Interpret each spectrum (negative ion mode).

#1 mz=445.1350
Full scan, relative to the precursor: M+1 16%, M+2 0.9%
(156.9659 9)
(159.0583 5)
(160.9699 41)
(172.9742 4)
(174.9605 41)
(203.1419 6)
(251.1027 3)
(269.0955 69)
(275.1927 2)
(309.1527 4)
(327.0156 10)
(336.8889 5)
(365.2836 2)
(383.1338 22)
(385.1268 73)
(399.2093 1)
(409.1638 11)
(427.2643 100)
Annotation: Ion formula probably C19H25O12-. A better scan would help confirm this. Much of the strong signal is not assigned to this ion. Retention 2088 s. Collision energy 35.

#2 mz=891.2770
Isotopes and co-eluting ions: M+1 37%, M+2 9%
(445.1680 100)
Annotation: Ion formula probably C38H51O24-. A better scan would help confirm this. Retention 2089 s. Collision energy 35.

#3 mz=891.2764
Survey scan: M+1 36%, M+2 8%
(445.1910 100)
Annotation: Ion formula probably C38H51O24-. A better scan would help confirm this. Estimated probability 0.84. Retention 2090 s. Collision energy 35.
Peak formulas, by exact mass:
445.1910 C17H33O13-

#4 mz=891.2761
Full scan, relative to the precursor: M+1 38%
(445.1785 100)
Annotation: Ion formula probably C38H51O24-. A better scan would help confirm this. Retention 2092 s. Collision energy 35.

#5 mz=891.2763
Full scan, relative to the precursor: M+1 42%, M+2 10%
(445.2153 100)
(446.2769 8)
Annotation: Ion formula probably C38H51O24-. A better scan would help confirm this. Retention 2095 s. Collision energy 35.

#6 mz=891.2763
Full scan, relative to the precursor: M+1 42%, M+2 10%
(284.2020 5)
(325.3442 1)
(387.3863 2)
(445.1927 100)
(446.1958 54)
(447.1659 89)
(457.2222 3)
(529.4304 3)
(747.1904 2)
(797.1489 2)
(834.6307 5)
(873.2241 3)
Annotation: Ion formula probably C38H51O24-. Estimated probability 0.68. Retention 2096 s. Collision energy 35.
Peak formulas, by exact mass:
445.1927 C17H33O13-
446.1958 C24H30O8-•
447.1659 C23H27O9-

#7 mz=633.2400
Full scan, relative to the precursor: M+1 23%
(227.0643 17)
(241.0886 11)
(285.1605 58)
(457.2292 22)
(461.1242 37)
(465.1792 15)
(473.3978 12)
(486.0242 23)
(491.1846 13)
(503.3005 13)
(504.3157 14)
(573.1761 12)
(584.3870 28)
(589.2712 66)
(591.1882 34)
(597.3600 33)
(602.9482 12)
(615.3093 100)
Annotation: Ion formula probably C28H41O16-. A better scan would help confirm this. Much of the strong signal is not assigned to this ion. Retention 2118 s. Collision energy 35.

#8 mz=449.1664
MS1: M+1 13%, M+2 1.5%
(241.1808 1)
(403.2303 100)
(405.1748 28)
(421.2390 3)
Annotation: Ion formula probably C19H29O12-. A better scan would help confirm this. Much of the strong signal is not assigned to this ion. Retention 2119 s. Collision energy 35.

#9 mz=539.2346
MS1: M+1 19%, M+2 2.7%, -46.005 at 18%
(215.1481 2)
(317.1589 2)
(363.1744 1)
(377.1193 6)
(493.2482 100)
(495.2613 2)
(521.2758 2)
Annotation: Formula candidates: C31H34F3N2OS- 0.52. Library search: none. Retention 2120 s. Collision energy 35.

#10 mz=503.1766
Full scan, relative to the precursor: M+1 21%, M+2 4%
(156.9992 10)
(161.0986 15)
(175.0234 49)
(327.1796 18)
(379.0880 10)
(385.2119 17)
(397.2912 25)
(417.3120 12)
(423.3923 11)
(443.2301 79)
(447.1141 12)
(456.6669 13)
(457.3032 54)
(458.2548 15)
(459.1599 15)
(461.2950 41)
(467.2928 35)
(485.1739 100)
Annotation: Ion formula probably C22H31O13-. Much of the strong signal is not assigned to this ion. Retention 2127 s. Collision energy 35.

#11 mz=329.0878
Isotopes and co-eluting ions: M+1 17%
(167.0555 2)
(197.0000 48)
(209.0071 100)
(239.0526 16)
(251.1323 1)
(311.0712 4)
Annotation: Ion formula probably C14H17O9-. A better scan would help confirm this. Retention 2128 s. Collision energy 35.

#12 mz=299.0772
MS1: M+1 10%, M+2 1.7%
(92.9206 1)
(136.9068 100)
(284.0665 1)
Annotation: Ion formula probably C13H15O8-. May be an in-source fragment. Much of the strong signal is not assigned to this ion. Retention 2130 s. Collision energy 35.

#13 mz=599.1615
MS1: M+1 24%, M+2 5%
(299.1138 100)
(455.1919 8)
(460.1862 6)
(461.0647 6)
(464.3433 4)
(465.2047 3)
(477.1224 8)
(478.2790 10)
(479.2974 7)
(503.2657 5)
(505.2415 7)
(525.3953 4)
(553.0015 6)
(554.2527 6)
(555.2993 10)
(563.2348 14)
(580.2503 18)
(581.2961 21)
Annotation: Ion formula probably C26H31O16-. Estimated probability 0.54. Retention 2130 s. Collision energy 35.
Peak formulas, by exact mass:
299.1138 C14H19O7-

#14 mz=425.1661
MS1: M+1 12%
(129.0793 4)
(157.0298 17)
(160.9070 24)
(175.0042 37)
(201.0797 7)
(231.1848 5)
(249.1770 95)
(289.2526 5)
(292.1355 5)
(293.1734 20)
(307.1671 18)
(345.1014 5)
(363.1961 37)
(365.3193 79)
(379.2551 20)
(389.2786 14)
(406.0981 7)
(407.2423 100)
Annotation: Ion formula probably C17H29O12-. A better scan would help confirm this. Much of the strong signal is not assigned to this ion. Retention 2158 s. Collision energy 35.

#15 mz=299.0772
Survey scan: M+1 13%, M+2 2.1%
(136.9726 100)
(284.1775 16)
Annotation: Ion formula probably C13H15O8-. Estimated probability 0.66. Retention 2161 s. Collision energy 35.
Peak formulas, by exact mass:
136.9726 C2HO7-

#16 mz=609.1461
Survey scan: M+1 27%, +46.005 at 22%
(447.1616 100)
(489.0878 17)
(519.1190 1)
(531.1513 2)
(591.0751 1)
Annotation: Ion formula C27H29O16-; adduct and structure open. A better scan would help confirm this. Retention 2163 s. Collision energy 35.

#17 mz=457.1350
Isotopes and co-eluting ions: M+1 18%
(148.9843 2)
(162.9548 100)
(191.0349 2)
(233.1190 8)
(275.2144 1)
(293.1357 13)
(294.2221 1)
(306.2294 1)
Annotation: Formula candidates: C12H31N2O12P2- 0.09; C14H26N4O11P- 0.08. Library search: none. Retention 2172 s. Collision energy 35.

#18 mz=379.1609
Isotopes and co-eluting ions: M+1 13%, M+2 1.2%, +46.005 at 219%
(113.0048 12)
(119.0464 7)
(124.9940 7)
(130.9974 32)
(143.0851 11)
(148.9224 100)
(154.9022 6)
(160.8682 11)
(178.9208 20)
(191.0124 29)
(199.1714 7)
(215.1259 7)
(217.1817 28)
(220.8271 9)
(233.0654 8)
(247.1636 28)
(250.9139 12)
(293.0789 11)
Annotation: Ion formula probably C16H27O10-. Much of the strong signal is not assigned to this ion. Retention 2177 s. Collision energy 35.

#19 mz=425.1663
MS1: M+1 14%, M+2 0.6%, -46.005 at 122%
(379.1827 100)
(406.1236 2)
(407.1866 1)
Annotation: Ion formula C17H29O12-; adduct and structure open. A better scan would help confirm this. Much of the strong signal is not assigned to this ion. Retention 2195 s. Collision energy 35.

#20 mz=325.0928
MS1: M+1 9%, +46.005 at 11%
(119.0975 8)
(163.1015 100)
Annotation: Ion formula probably C15H17O8-. A better scan would help confirm this. Much of the strong signal is not assigned to this ion. Retention 2198 s. Collision energy 35.

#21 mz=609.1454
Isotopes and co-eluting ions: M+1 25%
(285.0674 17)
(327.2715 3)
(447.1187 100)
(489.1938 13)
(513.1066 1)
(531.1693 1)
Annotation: Ion formula probably C27H29O16-. A better scan would help confirm this. Retention 2199 s. Collision energy 35.

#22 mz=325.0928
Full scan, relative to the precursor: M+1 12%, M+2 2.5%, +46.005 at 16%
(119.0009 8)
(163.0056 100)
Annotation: Ion formula probably C15H17O8-. A better scan would help confirm this. Much of the strong signal is not assigned to this ion. Retention 2200 s. Collision energy 35.

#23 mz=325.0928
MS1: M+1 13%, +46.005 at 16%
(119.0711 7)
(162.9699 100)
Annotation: Ion formula probably C15H17O8-. A better scan would help confirm this. Much of the strong signal is not assigned to this ion. Retention 2201 s. Collision energy 35.

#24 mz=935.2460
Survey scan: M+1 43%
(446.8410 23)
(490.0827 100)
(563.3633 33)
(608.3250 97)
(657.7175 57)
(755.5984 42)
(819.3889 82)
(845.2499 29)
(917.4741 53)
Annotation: Ion formula probably C42H47O24-. Much of the strong signal is not assigned to this ion. Retention 2208 s. Collision energy 35.

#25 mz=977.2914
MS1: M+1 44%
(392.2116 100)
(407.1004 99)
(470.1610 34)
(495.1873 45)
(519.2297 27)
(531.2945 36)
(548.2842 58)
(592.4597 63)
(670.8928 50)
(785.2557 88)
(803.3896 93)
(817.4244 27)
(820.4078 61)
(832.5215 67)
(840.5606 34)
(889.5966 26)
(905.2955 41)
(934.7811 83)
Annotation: Ion formula probably C45H53O24-. A better scan would help confirm this. Much of the strong signal is not assigned to this ion. Retention 2213 s. Collision energy 35.

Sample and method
Listed for the study as a whole: Petroselinum crispum, blank sample
Instrument: LTQ-FT (Thermo Fisher Scientific)
This injection: treatment: greenhouse grown; cultivar: Paramount; organism: Petroselinum crispum; tissue: shoot
Project: LC-MS analysis of parsley
